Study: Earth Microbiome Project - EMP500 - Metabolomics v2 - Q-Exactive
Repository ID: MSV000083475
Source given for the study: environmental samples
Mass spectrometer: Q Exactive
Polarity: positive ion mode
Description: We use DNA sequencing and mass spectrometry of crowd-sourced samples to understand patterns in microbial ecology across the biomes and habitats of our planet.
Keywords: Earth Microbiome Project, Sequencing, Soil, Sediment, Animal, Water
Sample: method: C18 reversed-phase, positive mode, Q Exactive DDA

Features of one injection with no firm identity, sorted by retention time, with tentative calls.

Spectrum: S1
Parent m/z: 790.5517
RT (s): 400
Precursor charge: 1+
87.0441: 3
89.0598: 19 C4H9O2+
133.0859: 11 C6H13O3+
177.1119: 2
227.2006: 100 C14H27O2+
END
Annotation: Likely CCCCCCCCCCCC(=O)OCCOCCOCCOCCOCCOCCOCCOCCOCCOCCOCCOCCOCCO or a close isomer (C38H76O15, [M+NH4]+). Class: Fatty Acyls. (p = 0.72).
Structure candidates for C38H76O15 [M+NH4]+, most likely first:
  CCCCCCCCCCCC(=O)OCCOCCOCCOCCOCCOCCOCCOCCOCCOCCOCCOCCOCCO (0.72)
  other (0.28)

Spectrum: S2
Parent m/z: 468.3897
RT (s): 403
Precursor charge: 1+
57.0703: 42 C4H9+
71.0859: 48 C5H11+
83.0856: 8 C6H11+
85.1013: 50 C6H13+
89.0598: 100
97.1012: 8 C7H13+
133.0858: 50
177.1124: 16
283.1749: 9 C12H27O7+ (loss of C12H27N)
451.3628: 10 C24H51O7+ (loss of NH3)
END
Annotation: [M+NH4]+ of C24H50O7; a weak lead is Hexaethylene glycol monododecyl ether, CCCCCCCCCCCCOCCOCCOCCOCCOCCOCCO or something close to it. Class: Organooxygen compounds. (p = 0.56).
Structure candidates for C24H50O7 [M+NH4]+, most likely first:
  Hexaethylene glycol monododecyl ether, CCCCCCCCCCCCOCCOCCOCCOCCOCCOCCO (0.56)
  other (0.44)

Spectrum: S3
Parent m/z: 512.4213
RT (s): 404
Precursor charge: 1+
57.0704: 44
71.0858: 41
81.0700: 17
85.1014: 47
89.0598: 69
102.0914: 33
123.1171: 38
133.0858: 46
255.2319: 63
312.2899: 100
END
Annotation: Small ions: 133.0858 C6H13O3+, 123.1171 C9H15+, 102.0914 C5H12NO+, 89.0598 C4H9O2+, 85.1014 C6H13+, 81.0700 C6H9+, 71.0858 C5H11+, 57.0704 C4H9+. Commonly read as 133.0858 (polyethylene glycol unit), 89.0598 (polyethylene glycol unit), though other structures fit. No confident formula. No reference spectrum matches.

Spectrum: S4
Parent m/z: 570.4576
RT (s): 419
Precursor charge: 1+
57.0679: 7
57.0703: 47 C4H9+
71.0858: 55 C5H11+
73.0650: 8 C4H9O+
85.1012: 35 C6H13+
89.0597: 100 C4H9O2+
99.1168: 8 C7H15+
133.0858: 52 C6H13O3+
177.1117: 14 C8H17O4+
335.9559: 7
END
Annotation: [M+NH4]+ of C29H60O9; a weak lead is CCCCCCCCCCCCCOCCOCCOCCOCCOCCOCCOCCOCCO or something close to it. Class: Organooxygen compounds. (p = 0.52).
Structure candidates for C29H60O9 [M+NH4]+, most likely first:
  CCCCCCCCCCCCCOCCOCCOCCOCCOCCOCCOCCOCCO (0.52)
  CC(C)CCCCCCCCCCOCCOCCOCCOCCOCCOCCOCCOCCO (0.05)
  CCCCCCCCCCCC(C)OCCOCCOCCOCCOCCOCCOCCOCCO (0.04)
  other (0.39)

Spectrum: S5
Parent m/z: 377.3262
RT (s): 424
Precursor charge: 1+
57.0704: 97 C4H9+
69.0704: 10 C5H9+
71.0859: 92 C5H11+
85.1014: 53 C6H13+
89.0598: 100
95.0857: 7 C7H11+
133.0858: 44
151.0966: 7 C6H15O4+
177.1123: 9
195.1224: 40 C8H19O5+ (loss of C13H26)
END
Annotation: [M+H]+ of C21H44O5; a weak lead is 2-[2-[2-(2-tridecoxyethoxy)ethoxy]ethoxy]ethanol, CCCCCCCCCCCCCOCCOCCOCCOCCO or something close to it. Class: Organooxygen compounds. (p = 0.58).
Structure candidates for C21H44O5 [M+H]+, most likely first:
  2-[2-[2-(2-tridecoxyethoxy)ethoxy]ethoxy]ethanol, CCCCCCCCCCCCCOCCOCCOCCOCCO (0.58)
  other (0.42)

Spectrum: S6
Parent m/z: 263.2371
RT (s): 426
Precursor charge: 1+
67.0546: 32 C5H7+ (loss of C13H24O)
81.0701: 70 C6H9+ (loss of C12H22O)
93.0700: 23 C7H9+ (loss of C11H22O)
95.0856: 71 C7H11+ (loss of C11H20O)
107.0857: 20 C8H11+ (loss of C10H20O)
109.1014: 39 C8H13+ (loss of C10H18O)
121.1009: 26 C9H13+ (loss of C9H18O)
133.1013: 20 C10H13+ (loss of C8H18O)
245.2263: 45 C18H29+ (loss of H2O)
263.2372: 100 precursor
END
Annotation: Composition C18H31O+; not identified further. Class: Fatty Acyls. (p = 1.00)

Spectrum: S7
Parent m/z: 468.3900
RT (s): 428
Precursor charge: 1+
57.0704: 24 C4H9+
71.0859: 30 C5H11+
85.1014: 18 C6H13+
89.0598: 100
107.0705: 6 C4H11O3+
133.0859: 47
177.1122: 14
179.1587: 5
283.1735: 9
451.3632: 12 C24H51O7+ (loss of NH3)
END
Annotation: [M+NH4]+ of C24H50O7; a weak lead is Hexaethylene glycol monododecyl ether, CCCCCCCCCCCCOCCOCCOCCOCCOCCOCCO or something close to it. Class: Organooxygen compounds. (p = 0.56).
Structure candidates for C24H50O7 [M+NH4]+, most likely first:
  Hexaethylene glycol monododecyl ether, CCCCCCCCCCCCOCCOCCOCCOCCOCCOCCO (0.56)
  other (0.44)

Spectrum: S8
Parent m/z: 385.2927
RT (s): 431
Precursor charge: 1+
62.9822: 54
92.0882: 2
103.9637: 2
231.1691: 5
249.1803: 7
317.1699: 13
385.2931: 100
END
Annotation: Tentative composition C20H42NaO5+. This ion alone may not settle the call.
